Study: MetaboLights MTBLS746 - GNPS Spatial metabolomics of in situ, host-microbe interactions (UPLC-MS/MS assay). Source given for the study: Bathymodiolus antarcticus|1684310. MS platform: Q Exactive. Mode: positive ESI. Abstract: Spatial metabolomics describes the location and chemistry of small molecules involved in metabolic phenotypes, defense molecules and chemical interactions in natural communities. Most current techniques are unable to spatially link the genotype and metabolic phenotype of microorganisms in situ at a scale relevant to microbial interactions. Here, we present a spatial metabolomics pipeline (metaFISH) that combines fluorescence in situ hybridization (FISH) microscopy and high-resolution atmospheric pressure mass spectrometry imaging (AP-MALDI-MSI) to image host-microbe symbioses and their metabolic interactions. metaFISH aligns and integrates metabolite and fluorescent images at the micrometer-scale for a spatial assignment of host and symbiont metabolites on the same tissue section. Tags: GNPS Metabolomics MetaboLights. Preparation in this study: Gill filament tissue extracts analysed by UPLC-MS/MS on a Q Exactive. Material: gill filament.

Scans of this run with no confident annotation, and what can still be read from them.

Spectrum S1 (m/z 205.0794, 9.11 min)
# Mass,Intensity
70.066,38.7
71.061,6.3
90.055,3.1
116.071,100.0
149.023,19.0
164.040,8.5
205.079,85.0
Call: No confident match or formula.

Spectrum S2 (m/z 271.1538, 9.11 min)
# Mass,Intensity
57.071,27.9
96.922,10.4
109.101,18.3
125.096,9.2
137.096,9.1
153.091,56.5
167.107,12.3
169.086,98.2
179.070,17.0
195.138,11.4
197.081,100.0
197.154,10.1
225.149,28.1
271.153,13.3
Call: C14H23O5+; most likely C14H22O5 as [M+H]+. No structure assigned.
Peak assignments: 271.153 C14H23O5+ precursor | 225.149 C13H21O3+ (CH2O2 lost) | 197.154 C12H21O2+ (C2H2O3 lost) | 197.081 C10H13O4+ (C4H10O lost) | 195.138 C12H19O2+ (C2H4O3 lost) | 169.086 C9H13O3+ (C5H10O2 lost) | 167.107 C10H15O2+ (C4H8O3 lost) | 153.091 C9H13O2+ (C5H10O3 lost) | 137.096 C9H13O+ (C5H10O4 lost) | 125.096 C8H13O+ (C6H10O4 lost) | 109.101 C8H13+ (C6H10O5 lost) | 57.071 C4H9+

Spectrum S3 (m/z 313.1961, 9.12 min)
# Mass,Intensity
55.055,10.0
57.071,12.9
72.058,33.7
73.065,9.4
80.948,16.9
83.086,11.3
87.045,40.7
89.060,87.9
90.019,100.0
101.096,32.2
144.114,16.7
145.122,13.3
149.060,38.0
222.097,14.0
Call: C12H29N2O7+; most likely C12H25NO7 as [M+NH4]+. No structure assigned.
Possible structures for C12H25NO7 [M+NH4]+ (probability): CCCCOCCOCCOCCOCCO[N+](=O)[O-] (in silico), p=22% | something else, p=78%
Peak assignments: 149.060 C9H9O2+ (C3H20N2O5 lost) | 145.122 C8H17O2+ (C4H12N2O5 lost) | 101.096 C6H13O+ | 90.019 C2H4NO3+ | 89.060 C4H9O2+ | 87.045 C4H7O2+ | 83.086 C6H11+ | 73.065 C4H9O+ | 57.071 C4H9+ | 55.055 C4H7+

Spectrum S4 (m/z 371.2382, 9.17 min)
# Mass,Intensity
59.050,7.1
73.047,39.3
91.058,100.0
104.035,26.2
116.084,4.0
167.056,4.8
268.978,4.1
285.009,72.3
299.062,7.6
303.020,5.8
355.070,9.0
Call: Reads as siloxane background ion.

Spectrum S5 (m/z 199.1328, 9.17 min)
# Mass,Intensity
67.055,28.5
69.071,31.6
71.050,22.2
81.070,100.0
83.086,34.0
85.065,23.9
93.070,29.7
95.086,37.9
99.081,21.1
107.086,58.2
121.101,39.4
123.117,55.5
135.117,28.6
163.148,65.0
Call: C11H19O3+; most likely C11H18O3 as [M+H]+. No structure assigned.
Peak assignments: 135.117 C10H15+ (CH2O2 + H2O lost) | 123.117 C9H15+ (C2H4O3 lost) | 121.101 C9H13+ (C2H6O3 lost) | 107.086 C8H11+ (C3H8O3 lost) | 99.081 C6H11O+ (C5H8O2 lost) | 95.086 C7H11+ (C4H8O3 lost) | 93.070 C7H9+ (C4H10O3 lost) | 85.065 C5H9O+ (C6H10O2 lost) | 83.086 C6H11+ (C5H8O3 lost) | 81.070 C6H9+ (C5H10O3 lost) | 71.050 C4H7O+ (C7H12O2 lost) | 69.071 C5H9+ (C6H10O3 lost) | 67.055 C5H7+ (C6H12O3 lost)

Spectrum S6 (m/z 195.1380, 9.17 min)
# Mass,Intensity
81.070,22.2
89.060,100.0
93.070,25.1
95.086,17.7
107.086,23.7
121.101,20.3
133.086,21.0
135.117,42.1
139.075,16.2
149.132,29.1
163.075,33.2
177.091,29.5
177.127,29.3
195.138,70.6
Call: C12H19O2+; most likely C12H18O2 as [M+H]+. No structure assigned.
Peak assignments: 195.138 C12H19O2+ precursor | 177.127 C12H17O+ (H2O lost) | 149.132 C11H17+ (CH2O2 lost) | 139.075 C8H11O2+ (C4H8 lost) | 135.117 C10H15+ (C2H4O2 lost) | 121.101 C9H13+ (C3H6O2 lost) | 107.086 C8H11+ (C4H8O2 lost) | 95.086 C7H11+ (C5H8O2 lost) | 93.070 C7H9+ (C5H10O2 lost) | 81.070 C6H9+ (C6H10O2 lost)

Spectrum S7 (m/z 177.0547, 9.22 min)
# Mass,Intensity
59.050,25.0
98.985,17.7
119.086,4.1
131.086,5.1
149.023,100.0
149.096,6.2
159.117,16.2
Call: [M+H-H2O]+ of C10H10O4; best candidate, uncertain: Monoethyl phthalate, CCOC(=O)c1ccccc1C(=O)O. This scan alone may not settle the call.
Possible structures for C10H10O4 [M+H-H2O]+ (probability): Monoethyl phthalate, CCOC(=O)c1ccccc1C(=O)O, p=60% | something else, p=40%
Peak assignments: 149.023 C8H5O3+ (C2H4 lost)

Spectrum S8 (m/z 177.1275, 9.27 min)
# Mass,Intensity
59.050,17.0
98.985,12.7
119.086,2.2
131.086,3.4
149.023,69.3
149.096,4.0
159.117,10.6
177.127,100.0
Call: Composition C12H17O+; not identified further.

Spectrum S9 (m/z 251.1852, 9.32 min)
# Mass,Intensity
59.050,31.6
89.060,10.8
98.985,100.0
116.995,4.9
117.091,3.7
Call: C12H27O5+; most likely C12H26O5 as [M+H]+. No structure assigned. Some main peaks are unassigned, so the spectrum may be mixed.

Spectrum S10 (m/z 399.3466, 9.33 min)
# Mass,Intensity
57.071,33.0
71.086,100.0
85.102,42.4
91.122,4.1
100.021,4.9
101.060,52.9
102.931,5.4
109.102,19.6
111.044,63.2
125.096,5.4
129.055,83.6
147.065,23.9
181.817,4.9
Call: C24H47O4+; most likely C24H46O4 as [M+H]+. No structure assigned.
Possible structures for C24H46O4 [M+H]+ (probability): bis(7-methyloctyl) hexanedioate, CC(C)CCCCCCOC(=O)CCCCC(=O)OCCCCCCC(C)C, p=16% | dinonyl hexanedioate, CCCCCCCCCOC(=O)CCCCC(=O)OCCCCCCCCC, p=3% | something else, p=81%
Peak assignments: 147.065 C6H11O4+ | 129.055 C6H9O3+ | 125.096 C8H13O+ | 111.044 C6H7O2+ | 109.102 C8H13+ | 101.060 C5H9O2+ | 85.102 C6H13+ | 71.086 C5H11+ | 57.071 C4H9+

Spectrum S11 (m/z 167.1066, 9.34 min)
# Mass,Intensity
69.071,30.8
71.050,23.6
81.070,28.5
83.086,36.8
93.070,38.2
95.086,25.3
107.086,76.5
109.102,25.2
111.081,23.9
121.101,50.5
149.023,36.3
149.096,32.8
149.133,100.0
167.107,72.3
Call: Composition C10H15O2+; not identified further.
Peak assignments: 167.107 C10H15O2+ precursor | 149.096 C10H13O+ (H2O lost) | 121.101 C9H13+ (CH2O2 lost) | 111.081 C7H11O+ (C3H4O lost) | 109.102 C8H13+ (C2H2O2 lost) | 107.086 C8H11+ (C2H4O2 lost) | 95.086 C7H11+ (C3H4O2 lost) | 93.070 C7H9+ (C3H6O2 lost) | 83.086 C6H11+ (C4H4O2 lost) | 81.070 C6H9+ (C4H6O2 lost) | 71.050 C4H7O+ (C6H8O lost) | 69.071 C5H9+ (C5H6O2 lost)

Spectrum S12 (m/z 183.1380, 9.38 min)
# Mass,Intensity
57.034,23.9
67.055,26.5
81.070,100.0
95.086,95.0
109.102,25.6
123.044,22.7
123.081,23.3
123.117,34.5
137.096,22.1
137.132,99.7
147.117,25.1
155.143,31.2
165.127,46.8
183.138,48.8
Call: C11H19O2+; most likely C11H18O2 as [M+H]+. No structure assigned.
Peak assignments: 183.138 C11H19O2+ precursor | 165.127 C11H17O+ (H2O lost) | 155.143 C10H19O+ (CO lost) | 147.117 C11H15+ (2 H2O lost) | 137.132 C10H17+ (CH2O2 lost) | 137.096 C9H13O+ (C2H6O lost) | 123.117 C9H15+ (C2H4O2 lost) | 123.081 C8H11O+ (C3H8O lost) | 109.102 C8H13+ (C3H6O2 lost) | 95.086 C7H11+ (C4H8O2 lost) | 81.070 C6H9+ (C5H10O2 lost) | 67.055 C5H7+ (C6H12O2 lost) | 57.034 C3H5O+ (C8H14O lost)

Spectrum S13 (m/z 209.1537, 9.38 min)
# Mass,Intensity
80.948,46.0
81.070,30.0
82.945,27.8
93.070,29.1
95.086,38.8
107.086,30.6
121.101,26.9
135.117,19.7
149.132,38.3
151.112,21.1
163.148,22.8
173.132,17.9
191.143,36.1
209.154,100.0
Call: C13H21O2+; most likely C13H20O2 as [M+H]+. No structure assigned.
Peak assignments: 209.154 C13H21O2+ precursor | 191.143 C13H19O+ (H2O lost) | 173.132 C13H17+ (2 H2O lost) | 163.148 C12H19+ (CH2O2 lost) | 151.112 C10H15O+ (C3H6O lost) | 149.132 C11H17+ (C2H4O2 lost) | 135.117 C10H15+ (C3H6O2 lost) | 121.101 C9H13+ (C4H8O2 lost) | 107.086 C8H11+ (C5H10O2 lost) | 95.086 C7H11+ (C6H10O2 lost) | 93.070 C7H9+ (C6H12O2 lost) | 81.070 C6H9+ (C7H12O2 lost)

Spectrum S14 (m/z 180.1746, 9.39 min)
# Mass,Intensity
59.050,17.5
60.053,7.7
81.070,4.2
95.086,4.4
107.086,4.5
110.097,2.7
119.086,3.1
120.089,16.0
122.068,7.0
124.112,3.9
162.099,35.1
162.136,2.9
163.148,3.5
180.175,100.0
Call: Composition C12H22N+; not identified further. Possibly formed in the source.

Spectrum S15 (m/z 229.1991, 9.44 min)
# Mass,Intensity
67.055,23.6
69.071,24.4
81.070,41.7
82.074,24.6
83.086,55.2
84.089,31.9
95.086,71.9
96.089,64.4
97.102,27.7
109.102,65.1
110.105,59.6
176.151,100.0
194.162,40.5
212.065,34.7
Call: Composition C13H26NO2+; not identified further. What was isolated is the M+1 isotope of that ion.
